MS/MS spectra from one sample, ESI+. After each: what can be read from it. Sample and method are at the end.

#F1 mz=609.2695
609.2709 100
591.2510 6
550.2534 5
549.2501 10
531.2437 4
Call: Tentative composition C34H41O10+. tR 7.9 min.

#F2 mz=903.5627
903.5627 100 C55H75N4O7+ (precursor)
901.6005 6
887.5566 6
886.5560 15
885.5497 20 C55H73N4O6+ (H2O lost)
799.5420 4 C53H71N2O4+ (C2H4N2O3 lost)
629.2308 2
627.2654 7
626.2700 36
625.2656 81 C35H37N4O7+
624.2631 13
608.2569 7
607.2589 15 C37H37NO7+•
606.2488 4 C37H36NO7+
597.2751 2
582.2734 5
581.2761 9 C34H37N4O5+
567.2576 4
566.2537 15 C35H36NO6+
565.2463 30
540.2519 2
539.2629 9
538.2570 35 C29H36N3O7+
537.2498 20 C32H33N4O4+
521.2571 7
504.2472 2
503.2482 13
Call: Tentative composition C55H75N4O7+. The call may need more than this one scan. (p = 0.64). tR 11.2 min.
Ranked candidates for C55H74N4O7 [M+H]+: C=Cc1c(C)c2cc3nc(c4c5nc(cc6[nH]c(cc1[nH]2)c(C)c6CC)C(C)=C5C(=O)OC4(O)C(=O)OC)C(CCC(=O)OCC=C(C)CCCC(C)CCCC(C)CCCC(C)C)C3C (0.10) | other (0.90)

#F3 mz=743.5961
743.5952 100 C48H80NaO4+ (precursor)
741.5794 13
741.4558 2
336.2219 10
335.2197 47 C18H32NaO4+
335.1462 3
333.2048 14 C18H30NaO4+
Call: Tentative composition C48H80NaO4+. (p = 0.53). tR 12.0 min.

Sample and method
Source given for the study: food metagenome
MS platform: maXis
Material: Tea_oolong
Extract: ethanol-water (19:1)
Method: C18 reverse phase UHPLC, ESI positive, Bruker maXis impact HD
Setting: solid material, frozen
Food category: food_source_plant
Title: GFOP - Food - Beverage - Data set 1
Tags: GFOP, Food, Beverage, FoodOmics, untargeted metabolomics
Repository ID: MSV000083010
